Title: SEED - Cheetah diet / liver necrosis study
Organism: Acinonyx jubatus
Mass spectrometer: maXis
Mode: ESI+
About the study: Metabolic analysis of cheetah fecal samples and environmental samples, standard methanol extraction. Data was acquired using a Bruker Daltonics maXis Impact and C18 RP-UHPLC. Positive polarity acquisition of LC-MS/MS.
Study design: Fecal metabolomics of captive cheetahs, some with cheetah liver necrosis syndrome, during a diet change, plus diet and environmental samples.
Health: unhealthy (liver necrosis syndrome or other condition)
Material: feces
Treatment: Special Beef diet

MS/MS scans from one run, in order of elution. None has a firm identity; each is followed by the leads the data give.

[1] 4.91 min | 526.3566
mz 107.0854 intensity 6 (C8H11+) | mz 121.0990 intensity 7 | mz 145.1016 intensity 7 (C11H13+) | mz 159.1177 intensity 7 | mz 173.1341 intensity 5 (C10H21S+) | mz 185.1360 intensity 8 (C11H21S+) | mz 199.1488 intensity 6 (C15H19+) | mz 213.1660 intensity 5 (C13H25S+) | mz 227.1810 intensity 5 (C14H27S+) | mz 241.1913 intensity 7 | mz 249.1599 intensity 5 | mz 253.1925 intensity 6 (C19H25+) | mz 255.2097 intensity 12 (C19H27+) | mz 281.2323 intensity 6 | mz 345.1893 intensity 9 | mz 349.2933 intensity 5 | mz 385.2033 intensity 5 (C20H33O5S+) | mz 395.2954 intensity 5 | mz 409.2914 intensity 10 | mz 429.2454 intensity 6 | mz 431.2586 intensity 6 (C26H39O3S+) | mz 437.2839 intensity 9 (C29H41OS+) | mz 447.2410 intensity 13 | mz 454.3203 intensity 7 | mz 455.2982 intensity 28 (C29H43O2S+) | mz 456.2948 intensity 12 (C28H42NO2S+) | mz 465.2446 intensity 10 | mz 473.3057 intensity 75 (C29H45O3S+) | mz 474.3140 intensity 12 (C29H46O3S+•) | mz 475.3029 intensity 5 | mz 483.2664 intensity 8 | mz 490.3347 intensity 20 (C29H48NO3S+) | mz 505.3867 intensity 6 | mz 508.3463 intensity 17 (C29H50NO4S+) | mz 509.3457 intensity 6 | mz 526.3558 intensity 100 (C29H52NO5S+ precursor).
Interpretation: Tentatively CSCCC(NCCCC(C)C1CCC2C3C(O)CC4CC(O)CCC4(C)C3CC(O)C12C)C(=O)O or a related isomer (C29H51NO5S, [M+H]+). Estimated probability 0.53.

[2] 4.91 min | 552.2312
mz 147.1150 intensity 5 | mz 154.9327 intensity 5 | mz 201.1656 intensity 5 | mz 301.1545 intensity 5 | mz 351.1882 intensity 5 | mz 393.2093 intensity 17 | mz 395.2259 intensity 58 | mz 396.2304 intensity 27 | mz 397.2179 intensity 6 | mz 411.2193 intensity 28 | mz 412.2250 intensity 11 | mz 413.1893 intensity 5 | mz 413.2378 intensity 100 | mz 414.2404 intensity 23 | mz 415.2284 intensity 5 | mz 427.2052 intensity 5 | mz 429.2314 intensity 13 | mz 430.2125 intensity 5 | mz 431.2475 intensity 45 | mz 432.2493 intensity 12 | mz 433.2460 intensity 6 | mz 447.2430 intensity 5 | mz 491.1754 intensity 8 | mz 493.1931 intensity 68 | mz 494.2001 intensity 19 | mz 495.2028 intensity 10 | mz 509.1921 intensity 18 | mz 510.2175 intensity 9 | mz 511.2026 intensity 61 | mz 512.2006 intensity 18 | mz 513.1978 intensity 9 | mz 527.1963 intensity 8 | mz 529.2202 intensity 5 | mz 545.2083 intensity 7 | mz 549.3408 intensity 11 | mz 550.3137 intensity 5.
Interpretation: Candidate ion formulas, none certain: C25H40NNaO9P+, score 0.21. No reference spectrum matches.

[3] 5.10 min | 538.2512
mz 369.1960 intensity 2 | mz 457.3348 intensity 4 | mz 465.2524 intensity 2 (C28H34FN2O3+) | mz 502.2282 intensity 15 (C30H30F2N3O2+) | mz 503.2463 intensity 3 | mz 520.1636 intensity 2 | mz 520.2397 intensity 23 (C30H32F2N3O3+) | mz 521.2471 intensity 6 (C30H33F2N3O3+•) | mz 524.2377 intensity 3 (C29H32F2N3O4+) | mz 535.3541 intensity 3 | mz 538.2513 intensity 100 (C30H34F2N3O4+ precursor).
Interpretation: Tentative composition C30H34F2N3O4+. A better scan would help confirm this. Estimated probability 0.86.
Candidates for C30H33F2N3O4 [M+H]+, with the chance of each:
CC(C)(O)c1ccc(CN2CCC(c3ccc4ncc(C5CCC(=O)NC5=O)cc4c3F)C(C)(O)C2)cc1F: 0.26
Cc1cccc(C(F)F)c1Oc1ccc(C(C)(C)O)cc1-c1cn(C)c(=O)c2[nH]c(C(=O)NC(C)(C)C)cc12: 0.06
Cc1cc(F)cc(C)c1Oc1ccc(C(C)(O)CF)cc1-c1cn(C)c(=O)c2[nH]c(C(=O)NC(C)(C)C)cc12: 0.03
none of these: 0.65

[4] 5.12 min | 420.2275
mz 93.0689 intensity 1 | mz 107.0882 intensity 1 | mz 124.0746 intensity 1 | mz 130.0644 intensity 17 (C9H8N+) | mz 135.1130 intensity 1 | mz 164.0698 intensity 2 | mz 166.0859 intensity 27 (C9H12NO2+) | mz 167.0832 intensity 1 | mz 180.1026 intensity 8 (C10H14NO2+) | mz 181.1019 intensity 1 | mz 183.9842 intensity 1 | mz 222.1123 intensity 2 | mz 235.1234 intensity 3 | mz 249.1491 intensity 1 | mz 277.1333 intensity 2 | mz 280.1169 intensity 2 | mz 295.1439 intensity 100 (C18H19N2O2+) | mz 296.1463 intensity 24 | mz 297.1456 intensity 3.
Interpretation: Tentative composition C25H30N3O3+. Estimated probability 0.61.

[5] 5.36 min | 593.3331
mz 124.0745 intensity 6 (C7H10NO+) | mz 138.0897 intensity 1 | mz 164.0706 intensity 2 | mz 180.1018 intensity 100 (C10H14NO2+) | mz 181.1048 intensity 13 | mz 303.1703 intensity 54 (C17H23N2O3+) | mz 304.1732 intensity 10 | mz 343.1650 intensity 15 (C19H23N2O4+) | mz 344.1730 intensity 10 (C22H22N3O+) | mz 345.1768 intensity 1 | mz 413.2308 intensity 1 | mz 468.2498 intensity 9 | mz 469.2514 intensity 3 | mz 511.2017 intensity 1 | mz 529.2102 intensity 3 | mz 591.2946 intensity 2.
Interpretation: Tentatively Urobilinogen, CCC1=C(C)C(Cc2[nH]c(Cc3[nH]c(CC4NC(=O)C(C)=C4CC)c(C)c3CCC(=O)O)c(CCC(=O)O)c2C)NC1=O (C33H44N4O6, [M+H]+). Estimated probability 0.65.
Candidates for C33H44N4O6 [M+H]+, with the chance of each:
Urobilinogen, CCC1=C(C)C(Cc2[nH]c(Cc3[nH]c(CC4NC(=O)C(C)=C4CC)c(C)c3CCC(=O)O)c(CCC(=O)O)c2C)NC1=O: 0.65
CCC1=C(C)C(Cc2[nH]c(Cc3[nH]c(CC4NC(=O)C(CC)=C4C)c(C)c3CCC(=O)O)c(CCC(=O)O)c2C)NC1=O: 0.06
none of these: 0.29

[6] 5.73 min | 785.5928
mz 135.1166 intensity 1 | mz 145.1005 intensity 3 | mz 149.1314 intensity 2 | mz 161.1318 intensity 2 | mz 163.1496 intensity 2 | mz 201.1635 intensity 1 | mz 213.1638 intensity 1 | mz 215.1781 intensity 4 | mz 216.1841 intensity 1 | mz 229.1578 intensity 1 | mz 245.1525 intensity 3 | mz 247.1690 intensity 2 | mz 255.1744 intensity 1 | mz 259.1703 intensity 1 | mz 309.2582 intensity 56 (C23H33+) | mz 310.2615 intensity 24 | mz 311.2648 intensity 3 | mz 319.2406 intensity 2 | mz 320.2427 intensity 1 | mz 327.2682 intensity 3 | mz 328.2713 intensity 1 | mz 337.2531 intensity 20 (C24H33O+) | mz 338.2564 intensity 11 | mz 339.2639 intensity 4 | mz 355.2630 intensity 89 (C24H35O2+) | mz 356.2664 intensity 41 | mz 357.2766 intensity 20 (C24H37O2+) | mz 358.2831 intensity 5 | mz 373.2740 intensity 100 (C24H37O3+) | mz 374.2774 intensity 50 | mz 375.2807 intensity 8 | mz 376.2851 intensity 1 | mz 391.2838 intensity 45 (C24H39O4+) | mz 392.2871 intensity 23 | mz 393.2917 intensity 4.
Interpretation: Tentative composition C48H81O8+. Estimated probability 0.58.

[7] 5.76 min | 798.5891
mz 309.2589 intensity 15 (C23H33+) | mz 355.2646 intensity 18 (C24H35O2+) | mz 356.2630 intensity 7 | mz 373.2739 intensity 36 (C24H37O3+) | mz 374.2868 intensity 3 | mz 391.2845 intensity 32 (C24H39O4+) | mz 392.2834 intensity 11 | mz 401.2505 intensity 3 | mz 410.2600 intensity 3 | mz 413.2668 intensity 100 (C26H37O4+) | mz 414.2687 intensity 11 | mz 431.2714 intensity 4.
Interpretation: Tentative composition C48H80NO8+. This ion alone may not settle the call. Estimated probability 0.72.

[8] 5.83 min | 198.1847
mz 69.0325 intensity 5 (C4H5O+) | mz 86.0610 intensity 40 (C4H8NO+) | mz 95.0493 intensity 4 (C6H7O+) | mz 96.9405 intensity 3 | mz 121.0269 intensity 7 | mz 198.1837 intensity 100 (C12H24NO+ precursor).
Interpretation: Tentatively N-Octyl-2-pyrrolidone, CCCCCCCCN1CCCC1=O (C12H23NO, [M+H]+). Estimated probability 0.63.
Candidates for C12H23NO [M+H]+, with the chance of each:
N-Octyl-2-pyrrolidone, CCCCCCCCN1CCCC1=O: 0.63
1-(2-ethylhexyl)pyrrolidin-2-one, CCCCC(CC)CN1CCCC1=O: 0.04
none of these: 0.33
